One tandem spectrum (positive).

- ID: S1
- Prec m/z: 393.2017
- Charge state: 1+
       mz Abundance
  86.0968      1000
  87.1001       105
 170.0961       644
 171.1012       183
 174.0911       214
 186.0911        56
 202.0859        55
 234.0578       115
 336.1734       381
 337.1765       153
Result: C20H30N3O3S+; most likely C20H29N3O3S as [M+H]+. No structure assigned. What was isolated is the M+1 isotope of that ion. tR 961 s.

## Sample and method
Source given for the study: environmental samples
Method: carboxylic derivatization
Material: fracking fluid
Project: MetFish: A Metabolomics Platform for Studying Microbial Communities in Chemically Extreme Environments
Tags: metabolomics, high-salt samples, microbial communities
